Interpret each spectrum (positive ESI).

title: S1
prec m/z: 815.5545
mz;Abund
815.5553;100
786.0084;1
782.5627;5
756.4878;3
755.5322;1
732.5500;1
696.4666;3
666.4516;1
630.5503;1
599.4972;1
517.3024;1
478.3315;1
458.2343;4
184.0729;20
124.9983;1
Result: Tentative composition C43H80N2O10P+. Confidence 0.55. RT = 6.4 min.
Assigned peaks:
815.5553 precursor
756.4878 C41H73O10P+•
184.0729 C5H15NO4P+

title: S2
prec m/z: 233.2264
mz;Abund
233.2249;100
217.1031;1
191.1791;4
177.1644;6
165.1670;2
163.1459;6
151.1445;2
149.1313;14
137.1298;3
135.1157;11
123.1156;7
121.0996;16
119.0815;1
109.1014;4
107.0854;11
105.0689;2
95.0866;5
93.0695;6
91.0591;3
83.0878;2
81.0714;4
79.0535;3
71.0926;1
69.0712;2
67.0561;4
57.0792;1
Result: Ion formula C17H29+; adduct and structure open. Confidence 1.00. RT = 10.7 min.
Assigned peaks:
233.2249 precursor
191.1791 C14H23+ loss of C3H6
177.1644 C13H21+ loss of C4H8
149.1313 C11H17+ loss of C6H12
135.1157 C10H15+ loss of C7H14
123.1156 C9H15+
109.1014 C8H13+
107.0854 C8H11+
105.0689 C8H9+
93.0695 C7H9+
79.0535 C6H7+
Candidates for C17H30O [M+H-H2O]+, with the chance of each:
heptadeca-7,9,12-trien-6-ol, CCCCC=CCC=CC=CC(O)CCCCC, p=13%
C=CCCCCCC(O)C=CC=CCCCCC (in silico), p=4%
none of these, p=83%

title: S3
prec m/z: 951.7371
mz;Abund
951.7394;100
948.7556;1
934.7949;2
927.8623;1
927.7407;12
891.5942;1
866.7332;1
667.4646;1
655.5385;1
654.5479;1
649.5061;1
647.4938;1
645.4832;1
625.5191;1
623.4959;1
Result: Tentative composition C63H99O6+. This scan alone may not settle the call. RT = 10.2 min

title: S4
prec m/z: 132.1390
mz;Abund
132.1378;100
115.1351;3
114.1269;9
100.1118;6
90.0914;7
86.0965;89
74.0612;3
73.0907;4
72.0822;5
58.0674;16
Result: C7H18NO+; most likely C7H17NO as [M+H]+. No structure assigned. Confidence 0.78. RT = 11.5 min.
Assigned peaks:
132.1378 precursor
114.1269 C7H16N+ loss of H2O
100.1118 C6H14N+ loss of CH4O
90.0914 C4H12NO+ loss of C3H6
86.0965 C5H12N+ loss of C2H6O
Candidates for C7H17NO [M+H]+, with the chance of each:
N-methyl-N-propylpropan-1-amine oxide, CCC[N+](C)([O-])CCC (in silico), p=13%
none of these, p=87%

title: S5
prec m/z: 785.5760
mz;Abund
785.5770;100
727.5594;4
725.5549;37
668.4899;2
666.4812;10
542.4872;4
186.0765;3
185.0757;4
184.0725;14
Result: Tentative composition C43H82N2O8P+. RT = 6.1 min.
Assigned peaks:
785.5770 precursor
725.5549 C41H78N2O6P+ loss of C2H4O2
666.4812 C38H69NO6P+
184.0725 C5H15NO4P+

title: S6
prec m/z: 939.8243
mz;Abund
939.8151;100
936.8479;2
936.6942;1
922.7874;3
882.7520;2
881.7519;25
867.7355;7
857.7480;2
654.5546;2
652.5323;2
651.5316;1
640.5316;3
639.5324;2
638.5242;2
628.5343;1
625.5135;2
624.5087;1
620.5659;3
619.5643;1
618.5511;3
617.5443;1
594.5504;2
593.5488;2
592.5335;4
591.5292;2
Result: Tentative composition C60H108NO6+. RT = 10.5 min

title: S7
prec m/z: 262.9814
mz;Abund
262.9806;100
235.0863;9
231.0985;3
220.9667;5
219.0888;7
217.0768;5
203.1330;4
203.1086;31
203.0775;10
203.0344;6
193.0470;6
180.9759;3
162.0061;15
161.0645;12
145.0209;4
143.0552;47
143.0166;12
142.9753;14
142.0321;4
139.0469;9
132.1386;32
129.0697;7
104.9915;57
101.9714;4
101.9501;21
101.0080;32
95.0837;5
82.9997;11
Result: Unassigned. RT = 10.0 min

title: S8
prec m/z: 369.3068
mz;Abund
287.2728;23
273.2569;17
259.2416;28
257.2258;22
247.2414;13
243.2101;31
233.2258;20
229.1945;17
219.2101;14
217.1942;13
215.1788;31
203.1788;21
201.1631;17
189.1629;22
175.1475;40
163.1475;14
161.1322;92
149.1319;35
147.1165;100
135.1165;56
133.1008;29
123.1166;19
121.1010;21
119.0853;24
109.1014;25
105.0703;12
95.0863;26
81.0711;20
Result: Small ions: 163.1475 C12H19+, 161.1322 C12H17+, 149.1319 C11H17+, 147.1165 C11H15+, 135.1165 C10H15+, 133.1008 C10H13+, 123.1166 C9H15+, 121.1010 C9H13+, 119.0853 C9H11+, 109.1014 C8H13+, 105.0703 C8H9+, 95.0863 C7H11+. RT = 11.1 min

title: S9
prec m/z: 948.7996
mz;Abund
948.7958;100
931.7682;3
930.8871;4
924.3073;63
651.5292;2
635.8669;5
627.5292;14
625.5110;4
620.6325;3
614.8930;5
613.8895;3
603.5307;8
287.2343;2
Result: Ion formula C61H106NO6+; adduct and structure open. RT = 10.4 min

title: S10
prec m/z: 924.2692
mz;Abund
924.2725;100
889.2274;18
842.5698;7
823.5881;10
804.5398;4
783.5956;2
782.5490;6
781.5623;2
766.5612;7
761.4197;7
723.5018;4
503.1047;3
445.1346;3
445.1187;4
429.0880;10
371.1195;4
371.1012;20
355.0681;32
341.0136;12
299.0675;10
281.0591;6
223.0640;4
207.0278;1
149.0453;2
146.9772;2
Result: Likely siloxane background ion. This scan alone may not settle the call. Confidence 0.93. RT = 6.8 min

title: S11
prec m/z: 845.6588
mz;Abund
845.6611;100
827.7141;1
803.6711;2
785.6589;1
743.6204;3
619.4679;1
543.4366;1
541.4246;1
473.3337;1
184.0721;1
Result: Tentative composition C53H90NaO6+. RT = 9.7 min.
Assigned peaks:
845.6611 precursor
743.6204 C47H83O6+
184.0721 C9H12O4+•

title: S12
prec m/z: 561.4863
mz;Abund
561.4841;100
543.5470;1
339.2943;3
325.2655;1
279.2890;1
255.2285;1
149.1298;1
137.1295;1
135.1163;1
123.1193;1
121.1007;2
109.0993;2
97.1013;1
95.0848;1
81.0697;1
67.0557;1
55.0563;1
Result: Tentative composition C36H65O4+. RT = 10.1 min

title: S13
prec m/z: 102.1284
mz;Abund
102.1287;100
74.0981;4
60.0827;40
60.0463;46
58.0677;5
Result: Tentative composition C6H16N+. RT = 6.8 min

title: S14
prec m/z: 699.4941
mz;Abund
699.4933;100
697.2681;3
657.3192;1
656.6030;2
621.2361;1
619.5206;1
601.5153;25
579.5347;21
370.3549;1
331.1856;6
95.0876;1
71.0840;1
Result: Likely the lipid PA 34:0 (C37H73O8P, [M+Na]+). Another ion of the same compound would help confirm this. Confidence 0.80. RT = 8.4 min.
Assigned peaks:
699.4933 precursor
601.5153 C37H70NaO4+ loss of H3PO4

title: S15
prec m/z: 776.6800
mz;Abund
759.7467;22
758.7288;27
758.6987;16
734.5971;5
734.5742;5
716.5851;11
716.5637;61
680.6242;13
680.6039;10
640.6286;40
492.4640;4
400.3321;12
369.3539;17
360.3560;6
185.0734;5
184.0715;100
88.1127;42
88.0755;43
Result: Small ions: 88.1127 C5H14N+, 88.0755 C4H10NO+. RT = 9.2 min

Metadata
Organism or sample type: Ovis aries
Material: plasma
Treatment: gestational BPA
Dose: high
Dataset: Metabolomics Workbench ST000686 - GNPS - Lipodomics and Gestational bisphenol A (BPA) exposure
